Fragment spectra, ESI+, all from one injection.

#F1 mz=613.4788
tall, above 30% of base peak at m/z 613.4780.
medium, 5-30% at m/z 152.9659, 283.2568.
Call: Tentative composition C37H66NaO5+. A better scan would help confirm this. Retention 11.6 min.

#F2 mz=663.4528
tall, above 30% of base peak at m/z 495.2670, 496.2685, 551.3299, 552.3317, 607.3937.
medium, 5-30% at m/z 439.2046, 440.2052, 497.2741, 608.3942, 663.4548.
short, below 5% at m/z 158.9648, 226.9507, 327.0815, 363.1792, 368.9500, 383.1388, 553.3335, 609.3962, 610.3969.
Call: Tentative composition C42H64O4P+. This spectrum alone may not be enough to confirm it. Retention 11.7 min.

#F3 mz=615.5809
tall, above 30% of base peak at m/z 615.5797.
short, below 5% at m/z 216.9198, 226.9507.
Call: Reads as inorganic or metal-containing ion. A better scan would help confirm this. (p = 0.78). Retention 11.8 min.

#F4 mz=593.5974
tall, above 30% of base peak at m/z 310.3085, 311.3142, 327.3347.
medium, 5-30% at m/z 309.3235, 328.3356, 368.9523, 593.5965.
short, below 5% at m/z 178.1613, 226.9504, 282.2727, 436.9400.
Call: [M+H]+ of C38H76N2O2; a weak lead is CCCCCCCCCCCCCCCCCC(=O)NCCNC(=O)CCCCCCCCCCCCCCCCC or something close to it. A better scan would help confirm this. (p = 0.69). Retention 11.9 min.
Chance of each structure for C38H76N2O2 [M+H]+: 0.69 CCCCCCCCCCCCCCCCCC(=O)NCCNC(=O)CCCCCCCCCCCCCCCCC; 0.31 not listed
Annotated peaks: 310.3085 = C20H40NO+; 327.3347 = C20H43N2O+; 593.5965 = C38H77N2O2+ precursor

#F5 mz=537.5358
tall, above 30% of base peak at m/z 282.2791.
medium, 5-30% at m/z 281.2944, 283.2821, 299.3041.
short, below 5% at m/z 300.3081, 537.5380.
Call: [M+H]+ of C34H68N2O2; a weak lead is N-[2-(hexadecanoylamino)ethyl]hexadecanamide, CCCCCCCCCCCCCCCC(=O)NCCNC(=O)CCCCCCCCCCCCCCC or something close to it. Likely class: Fatty Acyls. (p = 0.68). Retention 11.9 min.
Chance of each structure for C34H68N2O2 [M+H]+: 0.68 N-[2-(hexadecanoylamino)ethyl]hexadecanamide, CCCCCCCCCCCCCCCC(=O)NCCNC(=O)CCCCCCCCCCCCCCC; 0.32 not listed
Annotated peaks: 281.2944 = C18H37N2+; 282.2791 = C18H36NO+; 299.3041 = C18H39N2O+; 537.5380 = C34H69N2O2+ precursor

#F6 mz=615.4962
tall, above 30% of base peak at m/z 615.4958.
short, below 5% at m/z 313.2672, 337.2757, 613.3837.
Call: Tentative composition C37H68NaO5+. Retention 12.0 min.

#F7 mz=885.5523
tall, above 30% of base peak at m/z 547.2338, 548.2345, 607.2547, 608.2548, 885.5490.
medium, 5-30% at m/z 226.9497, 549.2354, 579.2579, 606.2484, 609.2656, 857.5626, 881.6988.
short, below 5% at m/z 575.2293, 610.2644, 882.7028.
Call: Ion C55H73N4O6+, likely [M+H]+ of C55H72N4O6; structure open. Likely class: Tetrapyrroles and derivatives. (p = 0.90). Retention 12.8 min.
Chance of each structure for C55H72N4O6 [M+H]+: 0.30 C=CC1=C(C)C2=NC1=CC1=NC(=C(CC)C1=CO)C=c1[nH]c3c(c1C)C(=O)C(C(=O)OC)C=3C1=NC(=C2)C(C)C1CCC(=O)OCC=C(C)CCCC(C)CCCC(C)CCCC(C)C; 0.07 C=CC1=C(C)C2=NC1=CC1=NC(=CC3=NC4=C(C5=NC(=C2)C(C)C5CCC(=O)OCC=C(C)CCCC(C)CCCC(C)CCCC(C)C)C(O)(C(=O)OC)C(=O)C4=C3C)C(CC)=C1C; 0.04 C=CC1=C2C=C3N=C(C=c4[nH]c5c(c4C)C(=O)C(C(=O)OC)C=5C4=NC(=CC(=N2)C1=CO)C(C)C4CCC(=O)OCC=C(C)CCCC(C)CCCC(C)CCCC(C)C)C(CC)=C3C; 0.59 not listed
Annotated peaks: 547.2338 = C33H31N4O4+; 579.2579 = C34H35N4O5+; 606.2484 = C35H34N4O6+•; 607.2547 = C35H35N4O6+; 885.5490 = C55H73N4O6+ precursor

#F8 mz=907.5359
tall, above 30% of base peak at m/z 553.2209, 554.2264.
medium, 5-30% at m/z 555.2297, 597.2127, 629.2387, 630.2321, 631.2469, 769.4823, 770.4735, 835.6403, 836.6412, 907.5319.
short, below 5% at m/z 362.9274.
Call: Tentative composition C55H72N4NaO6+. (p = 0.51). Retention 12.9 min.
Chance of each structure for C55H72N4O6 [M+Na]+: 0.12 Pheophytin-b, C=Cc1c(C)c2cc3nc(c4c5[nH]c(cc6nc(cc1[nH]2)C(C=O)=C6CC)c(C)c5C(=O)C4C(=O)OC)C(CCC(=O)OCC=C(C)CCCC(C)CCCC(C)CCCC(C)C)C3C; 0.88 not listed

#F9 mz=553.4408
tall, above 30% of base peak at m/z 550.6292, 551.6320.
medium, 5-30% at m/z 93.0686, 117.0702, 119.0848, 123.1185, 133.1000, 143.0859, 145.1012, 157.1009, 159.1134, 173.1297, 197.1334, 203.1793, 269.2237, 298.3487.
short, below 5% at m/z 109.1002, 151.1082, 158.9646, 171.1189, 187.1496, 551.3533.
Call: Fragments with one fitting formula: 157.1009 C12H13+, 145.1012 C11H13+, 143.0859 C11H11+, 119.0848 C9H11+, 117.0702 C9H9+. Retention 13.0 min.

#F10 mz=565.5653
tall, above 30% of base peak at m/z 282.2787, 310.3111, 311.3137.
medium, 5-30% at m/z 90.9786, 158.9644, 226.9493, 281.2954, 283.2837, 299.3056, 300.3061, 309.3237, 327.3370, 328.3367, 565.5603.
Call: [M+H]+ of C36H72N2O2; a weak lead is N-[2-(hexadecanoylamino)ethyl]octadecanamide, CCCCCCCCCCCCCCCCCC(=O)NCCNC(=O)CCCCCCCCCCCCCCC or something close to it. Likely class: Fatty Acyls. (p = 0.62). Retention 13.1 min.
Chance of each structure for C36H72N2O2 [M+H]+: 0.62 N-[2-(hexadecanoylamino)ethyl]octadecanamide, CCCCCCCCCCCCCCCCCC(=O)NCCNC(=O)CCCCCCCCCCCCCCC; 0.38 not listed
Annotated peaks: 281.2954 = C18H37N2+; 282.2787 = C18H36NO+; 299.3056 = C18H39N2O+; 310.3111 = C20H40NO+; 327.3370 = C20H43N2O+; 565.5603 = C36H73N2O2+ precursor

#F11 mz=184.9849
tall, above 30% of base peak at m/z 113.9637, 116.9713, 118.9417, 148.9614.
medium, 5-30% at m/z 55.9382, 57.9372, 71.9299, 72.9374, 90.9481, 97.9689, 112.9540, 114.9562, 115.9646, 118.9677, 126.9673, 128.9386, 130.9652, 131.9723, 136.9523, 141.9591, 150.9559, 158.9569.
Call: Reads as inorganic or metal-containing ion. (p = 0.80). Retention 13.3 min.

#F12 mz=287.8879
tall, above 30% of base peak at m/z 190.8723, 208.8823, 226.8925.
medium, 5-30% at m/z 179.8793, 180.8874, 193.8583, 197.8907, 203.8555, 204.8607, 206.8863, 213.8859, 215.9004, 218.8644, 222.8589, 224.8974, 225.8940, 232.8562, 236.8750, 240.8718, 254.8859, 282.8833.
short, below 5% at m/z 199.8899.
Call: Reads as inorganic or metal-containing ion. (p = 0.80). Retention 13.3 min.

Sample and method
Source given for the study: food metagenome
Instrument: maXis
Extract: ethanol
Method: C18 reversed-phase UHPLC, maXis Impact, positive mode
Material: tomato
Project: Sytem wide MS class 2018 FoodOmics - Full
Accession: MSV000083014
